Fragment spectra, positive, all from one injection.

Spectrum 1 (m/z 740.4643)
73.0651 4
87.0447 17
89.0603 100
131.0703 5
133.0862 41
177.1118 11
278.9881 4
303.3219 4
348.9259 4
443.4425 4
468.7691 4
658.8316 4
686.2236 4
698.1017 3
Likely HO-PEG16-OH, OCCOCCOCCOCCOCCOCCOCCOCCOCCOCCOCCOCCOCCOCCOCCOCCO (C32H66O17, [M+NH4]+). Class: Organooxygen compounds. RT 260 s.
Assigned peaks: 177.1118 = C8H17O4+ (*CCOCCOCCOCCO) | 133.0862 = C6H13O3+ (*CCOCCOCCO) | 131.0703 = C6H11O3+ | 89.0603 = C4H9O2+ (*CCOCCO) | 87.0447 = C4H7O2+ | 73.0651 = C4H9O+
Possible structures for C32H66O17 [M+NH4]+ (probability): HO-PEG16-OH, OCCOCCOCCOCCOCCOCCOCCOCCOCCOCCOCCOCCOCCOCCOCCOCCO 82% | other 18%

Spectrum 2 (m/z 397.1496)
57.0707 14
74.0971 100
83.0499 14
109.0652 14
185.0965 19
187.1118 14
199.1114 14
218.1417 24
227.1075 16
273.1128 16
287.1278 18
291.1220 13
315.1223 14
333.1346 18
Likely formula C19H24O9 ([M+H]+, ion C19H25O9+). RT 261 s.
Assigned peaks: 333.1346 = C18H21O6+ (loss of CH2O2 + H2O) | 287.1278 = C17H19O4+ (loss of C2H6O5) | 273.1128 = C16H17O4+ (loss of C3H8O5) | 227.1075 = C15H15O2+ (loss of C4H10O7) | 187.1118 = C13H15O+ | 185.0965 = C13H13O+ | 109.0652 = C7H9O+ | 83.0499 = C5H7O+ | 57.0707 = C4H9+

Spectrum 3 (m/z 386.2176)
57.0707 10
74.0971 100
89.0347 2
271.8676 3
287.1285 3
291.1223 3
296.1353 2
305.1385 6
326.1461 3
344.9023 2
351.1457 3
Formula candidates: C19H32NO7+, score 0.72. Assuming C19H32NO7+: peaks explained: 305.1385 C17H21O5+, 57.0707 C4H9+. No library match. RT 264 s.

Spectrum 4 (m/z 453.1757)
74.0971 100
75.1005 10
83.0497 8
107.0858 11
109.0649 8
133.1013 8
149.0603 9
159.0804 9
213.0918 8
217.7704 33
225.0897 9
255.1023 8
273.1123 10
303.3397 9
Tentative composition C22H29O10+. A better scan would help confirm this. Some main peaks are unassigned, so the spectrum may be mixed. RT 265 s.

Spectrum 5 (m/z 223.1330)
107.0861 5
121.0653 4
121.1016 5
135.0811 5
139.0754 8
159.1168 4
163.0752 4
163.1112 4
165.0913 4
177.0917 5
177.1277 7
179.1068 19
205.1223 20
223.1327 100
Likely formula C13H18O3 ([M+H]+, ion C13H19O3+). RT 266 s.
Assigned peaks: 223.1327 = C13H19O3+ precursor | 205.1223 = C13H17O2+ (loss of H2O) | 179.1068 = C11H15O2+ (loss of C2H4O) | 177.1277 = C12H17O+ (loss of CH2O2) | 177.0917 = C11H13O2+ (loss of C2H6O) | 165.0913 = C10H13O2+ (loss of C3H6O) | 163.0752 = C10H11O2+ (loss of C3H8O) | 159.1168 = C12H15+ (loss of CH2O2 + H2O) | 139.0754 = C8H11O2+ (loss of C5H8O) | 135.0811 = C9H11O+ (loss of C4H8O2) | 121.1016 = C9H13+ (loss of C4H6O3) | 121.0653 = C8H9O+ (loss of C5H10O2) | 107.0861 = C8H11+ (loss of C5H8O3)

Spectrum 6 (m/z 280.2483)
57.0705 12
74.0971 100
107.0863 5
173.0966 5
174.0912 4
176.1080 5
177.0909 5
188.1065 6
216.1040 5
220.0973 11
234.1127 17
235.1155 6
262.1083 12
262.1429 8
Low-mass fragments fit 74.0971 C4H12N+, 57.0705 C4H9+. Formula: undetermined. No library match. RT 266 s.

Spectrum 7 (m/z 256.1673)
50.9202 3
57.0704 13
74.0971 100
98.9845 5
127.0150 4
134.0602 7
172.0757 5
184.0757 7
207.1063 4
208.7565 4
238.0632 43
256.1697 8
Tentative composition C17H22NO+. RT 269 s.
Assigned peaks: 256.1697 = C17H22NO+ precursor | 184.0757 = C12H10NO+ (loss of C5H12) | 172.0757 = C11H10NO+ (loss of C6H12) | 134.0602 = C8H8NO+ (loss of C9H14) | 74.0971 = C4H12N+ (loss of C13H10O) | 57.0704 = C4H9+ (loss of C13H13NO)

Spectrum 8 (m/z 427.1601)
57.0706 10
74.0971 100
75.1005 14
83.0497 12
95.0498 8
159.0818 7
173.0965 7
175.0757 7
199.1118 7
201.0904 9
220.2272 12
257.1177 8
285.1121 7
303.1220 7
Composition C20H27O10+; not identified further. This ion alone may not settle the call. Some main peaks are unassigned, so the spectrum may be mixed. RT 270 s.

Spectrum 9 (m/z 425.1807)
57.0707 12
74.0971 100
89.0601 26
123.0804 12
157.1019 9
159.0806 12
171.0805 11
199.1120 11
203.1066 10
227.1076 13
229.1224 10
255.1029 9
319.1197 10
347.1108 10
Tentative composition C21H29O9+. RT 272 s.

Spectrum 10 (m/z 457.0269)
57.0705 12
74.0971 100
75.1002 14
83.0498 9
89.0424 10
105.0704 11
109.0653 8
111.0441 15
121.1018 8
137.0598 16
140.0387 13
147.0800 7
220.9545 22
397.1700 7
Low-mass fragments fit 121.1018 C9H13+, 111.0441 C6H7O2+, 109.0653 C7H9O+, 105.0704 C8H9+, 83.0498 C5H7O+, 74.0971 C4H12N+, 57.0705 C4H9+. Formula: undetermined. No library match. RT 273 s.

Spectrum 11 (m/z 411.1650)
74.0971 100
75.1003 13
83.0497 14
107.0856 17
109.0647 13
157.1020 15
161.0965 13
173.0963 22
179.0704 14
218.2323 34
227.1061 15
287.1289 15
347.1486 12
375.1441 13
Likely formula C20H26O9 ([M+H]+, ion C20H27O9+). RT 284 s.
Assigned peaks: 375.1441 = C20H23O7+ (loss of 2 H2O) | 287.1289 = C17H19O4+ (loss of C3H8O5) | 179.0704 = C10H11O3+ | 173.0963 = C12H13O+ | 161.0965 = C11H13O+ | 157.1020 = C12H13+ | 109.0647 = C7H9O+ | 107.0856 = C8H11+ | 83.0497 = C5H7O+

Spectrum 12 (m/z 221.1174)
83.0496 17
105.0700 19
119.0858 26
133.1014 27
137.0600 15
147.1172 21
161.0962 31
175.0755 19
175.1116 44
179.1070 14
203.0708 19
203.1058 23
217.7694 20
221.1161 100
Losses from the precursor: CH2O2 to 175.1116, C2H6O to 175.0755, C2H4O2 to 161.0962, C2H2O3 to 147.1172. Low-mass fragments fit 147.1172 C11H15+, 133.1014 C10H13+, 119.0858 C9H11+, 105.0700 C8H9+, 83.0496 C5H7O+. Formula: undetermined. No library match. RT 288 s.

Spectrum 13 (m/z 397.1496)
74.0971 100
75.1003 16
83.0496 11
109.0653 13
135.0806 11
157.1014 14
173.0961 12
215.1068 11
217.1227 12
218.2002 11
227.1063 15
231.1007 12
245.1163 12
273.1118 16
Likely formula C19H24O9 ([M+H]+, ion C19H25O9+). RT 290 s.

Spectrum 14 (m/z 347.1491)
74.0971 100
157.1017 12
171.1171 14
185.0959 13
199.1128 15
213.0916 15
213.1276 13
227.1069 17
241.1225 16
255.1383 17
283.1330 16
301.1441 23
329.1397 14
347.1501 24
Likely formula C19H22O6 ([M+H]+, ion C19H23O6+). RT 291 s.
Assigned peaks: 347.1501 = C19H23O6+ precursor | 329.1397 = C19H21O5+ (loss of H2O) | 301.1441 = C18H21O4+ (loss of CH2O2) | 283.1330 = C18H19O3+ (loss of CH2O2 + H2O) | 255.1383 = C17H19O2+ (loss of C2H4O4) | 241.1225 = C16H17O2+ (loss of C3H6O4) | 227.1069 = C15H15O2+ (loss of C4H8O4) | 213.1276 = C15H17O+ (loss of C4H6O5) | 213.0916 = C14H13O2+ (loss of C5H10O4) | 199.1128 = C14H15O+ (loss of C5H8O5) | 185.0959 = C13H13O+ (loss of C6H10O5) | 171.1171 = C13H15+ (loss of C6H8O6) | 157.1017 = C12H13+ (loss of C7H10O6)

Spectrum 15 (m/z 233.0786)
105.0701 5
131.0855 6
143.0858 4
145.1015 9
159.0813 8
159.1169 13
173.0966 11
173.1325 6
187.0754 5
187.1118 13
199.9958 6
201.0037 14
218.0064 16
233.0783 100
Tentative composition C11H14NaO4+. RT 295 s.

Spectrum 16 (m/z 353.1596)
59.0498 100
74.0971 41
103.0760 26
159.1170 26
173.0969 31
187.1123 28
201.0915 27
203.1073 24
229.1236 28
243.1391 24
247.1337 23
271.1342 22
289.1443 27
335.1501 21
Likely formula C18H24O7 ([M+H]+, ion C18H25O7+). RT 296 s.
Assigned peaks: 335.1501 = C18H23O6+ (loss of H2O) | 289.1443 = C17H21O4+ (loss of CH2O2 + H2O) | 271.1342 = C17H19O3+ (loss of CH6O4) | 247.1337 = C15H19O3+ (loss of C3H6O4) | 243.1391 = C16H19O2+ (loss of C2H6O5) | 229.1236 = C15H17O2+ (loss of C3H8O5) | 203.1073 = C13H15O2+ (loss of C5H10O5) | 201.0915 = C13H13O2+ (loss of C5H12O5) | 187.1123 = C13H15O+ (loss of C5H10O6) | 173.0969 = C12H13O+ (loss of C6H12O6) | 159.1170 = C12H15+ (loss of C6H10O7) | 103.0760 = C5H11O2+ | 59.0498 = C3H7O+

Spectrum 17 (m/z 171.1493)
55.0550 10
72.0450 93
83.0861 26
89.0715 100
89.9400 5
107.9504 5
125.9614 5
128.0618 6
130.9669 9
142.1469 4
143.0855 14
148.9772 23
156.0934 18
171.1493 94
[M+H]+ of C9H18N2O; best candidate, uncertain: 3-Cyclohexyl-1,1-dimethylurea, CN(C)C(=O)NC1CCCCC1. RT 299 s.
Assigned peaks: 171.1493 = C9H19N2O+ precursor | 89.0715 = C3H9N2O+ (loss of C6H10) | 83.0861 = C6H11+ (loss of C3H8N2O) | 72.0450 = C3H6NO+ (loss of C6H13N) | 55.0550 = C4H7+ (loss of C5H12N2O)
Possible structures for C9H18N2O [M+H]+ (probability): 3-Cyclohexyl-1,1-dimethylurea, CN(C)C(=O)NC1CCCCC1 55% | other 45%

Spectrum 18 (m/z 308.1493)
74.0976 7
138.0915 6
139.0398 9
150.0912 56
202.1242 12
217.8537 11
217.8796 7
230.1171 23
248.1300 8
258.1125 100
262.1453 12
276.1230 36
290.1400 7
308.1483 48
Likely formula C16H21NO5 ([M+H]+, ion C16H22NO5+). RT 300 s.
Assigned peaks: 308.1483 = C16H22NO5+ precursor | 290.1400 = C16H20NO4+ (loss of H2O) | 262.1453 = C15H20NO3+ (loss of CH2O2) | 258.1125 = C15H16NO3+ (loss of CH6O2) | 248.1300 = C14H18NO3+ (loss of C2H4O2) | 202.1242 = C13H16NO+ (loss of C3H6O4) | 150.0912 = C9H12NO+ (loss of C7H10O4) | 139.0398 = C7H7O3+ (loss of C9H15NO2) | 138.0915 = C8H12NO+ (loss of C8H10O4) | 74.0976 = C4H12N+

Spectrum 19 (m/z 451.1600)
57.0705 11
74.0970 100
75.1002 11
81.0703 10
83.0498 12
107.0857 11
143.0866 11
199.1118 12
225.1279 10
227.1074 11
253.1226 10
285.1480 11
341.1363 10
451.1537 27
Low-mass fragments fit 107.0857 C8H11+, 83.0498 C5H7O+, 81.0703 C6H9+, 74.0970 C4H12N+, 57.0705 C4H9+. Formula: undetermined. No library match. RT 304 s.

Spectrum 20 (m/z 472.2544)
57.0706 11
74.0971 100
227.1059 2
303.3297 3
Low-mass fragments fit 74.0971 C4H12N+. Formula candidates: C23H38NO9+, score 0.39. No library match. RT 308 s.

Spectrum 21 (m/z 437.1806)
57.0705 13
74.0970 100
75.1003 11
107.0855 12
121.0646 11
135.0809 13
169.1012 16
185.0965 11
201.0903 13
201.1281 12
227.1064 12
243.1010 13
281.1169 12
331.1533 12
Composition C22H29O9+; not identified further. A better scan would help confirm this. RT 318 s.

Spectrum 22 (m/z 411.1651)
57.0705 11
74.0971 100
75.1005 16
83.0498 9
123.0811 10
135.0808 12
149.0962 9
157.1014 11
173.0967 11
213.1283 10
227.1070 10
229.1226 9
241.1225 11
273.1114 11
Composition C20H27O9+; not identified further. A better scan would help confirm this. Some main peaks are unassigned, so the spectrum may be mixed. RT 318 s.

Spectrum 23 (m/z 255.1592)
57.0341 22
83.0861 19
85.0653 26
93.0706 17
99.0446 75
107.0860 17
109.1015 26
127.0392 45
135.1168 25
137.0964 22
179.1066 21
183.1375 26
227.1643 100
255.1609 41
Tentative composition C14H23O4+. RT 330 s.
Assigned peaks: 255.1609 = C14H23O4+ precursor | 227.1643 = C13H23O3+ (loss of CO) | 179.1066 = C11H15O2+ (loss of C3H8O2) | 137.0964 = C9H13O+ (loss of C5H10O3) | 135.1168 = C10H15+ (loss of C4H8O4) | 127.0392 = C6H7O3+ (loss of C8H16O) | 109.1015 = C8H13+ (loss of C6H10O4) | 107.0860 = C8H11+ (loss of C6H12O4) | 99.0446 = C5H7O2+ (loss of C9H16O2) | 93.0706 = C7H9+ (loss of C7H14O4) | 85.0653 = C5H9O+ (loss of C9H14O3) | 83.0861 = C6H11+ (loss of C8H12O4) | 57.0341 = C3H5O+ (loss of C11H18O3)

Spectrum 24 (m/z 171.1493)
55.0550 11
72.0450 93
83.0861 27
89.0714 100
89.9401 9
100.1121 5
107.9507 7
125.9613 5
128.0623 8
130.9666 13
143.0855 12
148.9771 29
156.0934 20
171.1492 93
[M+H]+ of C9H18N2O; best candidate, uncertain: 3-Cyclohexyl-1,1-dimethylurea, CN(C)C(=O)NC1CCCCC1. RT 332 s.
Assigned peaks: 171.1492 = C9H19N2O+ precursor | 100.1121 = C6H14N+ (loss of C3H5NO) | 89.0714 = C3H9N2O+ (loss of C6H10) | 83.0861 = C6H11+ (loss of C3H8N2O) | 72.0450 = C3H6NO+ (loss of C6H13N) | 55.0550 = C4H7+ (loss of C5H12N2O)
Possible structures for C9H18N2O [M+H]+ (probability): 3-Cyclohexyl-1,1-dimethylurea, CN(C)C(=O)NC1CCCCC1 54% | other 46%

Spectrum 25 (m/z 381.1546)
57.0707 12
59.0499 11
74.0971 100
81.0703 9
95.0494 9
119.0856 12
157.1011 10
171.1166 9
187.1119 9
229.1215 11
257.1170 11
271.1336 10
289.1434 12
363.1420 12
Likely formula C19H24O8 ([M+H]+, ion C19H25O8+). Some main peaks are unassigned, so the spectrum may be mixed. RT 335 s.

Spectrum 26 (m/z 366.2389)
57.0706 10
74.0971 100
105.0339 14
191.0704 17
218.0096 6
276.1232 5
Tentative composition C19H32N3O4+. This ion alone may not settle the call. RT 338 s.
Assigned peaks: 191.0704 = C11H11O3+ (loss of C8H21N3O) | 105.0339 = C7H5O+ | 74.0971 = C4H12N+ | 57.0706 = C4H9+

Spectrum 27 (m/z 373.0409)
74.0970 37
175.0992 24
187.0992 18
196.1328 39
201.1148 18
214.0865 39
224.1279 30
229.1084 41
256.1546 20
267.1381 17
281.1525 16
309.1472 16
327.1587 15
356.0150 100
Losses from the precursor: NH3 to 356.0150. Low-mass fragments fit 74.0970 C4H12N+. Formula: undetermined. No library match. RT 339 s.

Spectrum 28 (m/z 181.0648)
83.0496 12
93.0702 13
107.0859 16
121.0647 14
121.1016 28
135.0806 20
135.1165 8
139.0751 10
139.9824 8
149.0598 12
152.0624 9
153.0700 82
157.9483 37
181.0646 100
Tentative composition C13H9O+. RT 341 s.

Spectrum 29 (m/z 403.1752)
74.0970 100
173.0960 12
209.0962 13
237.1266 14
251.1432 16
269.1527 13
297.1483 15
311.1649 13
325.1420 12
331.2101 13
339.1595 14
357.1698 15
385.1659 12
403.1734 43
Composition C22H27O7+; not identified further. RT 341 s.
Assigned peaks: 403.1734 = C22H27O7+ precursor | 385.1659 = C22H25O6+ (loss of H2O) | 339.1595 = C21H23O4+ (loss of CH2O2 + H2O) | 311.1649 = C20H23O3+ (loss of C2H4O4) | 251.1432 = C18H19O+ (loss of C4H8O6) | 209.0962 = C15H13O+ (loss of C7H14O6) | 173.0960 = C12H13O+

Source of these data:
Source given for the study: environmental samples
Acquired on: Q Exactive HF
Preparation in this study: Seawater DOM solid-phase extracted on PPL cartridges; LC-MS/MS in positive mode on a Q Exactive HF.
Material: seawater dissolved organic matter
Setting: ocean cast 67
Method: LC-MS/MS positive mode, Q Exactive HF
Extract: PPL solid-phase extraction
Dataset: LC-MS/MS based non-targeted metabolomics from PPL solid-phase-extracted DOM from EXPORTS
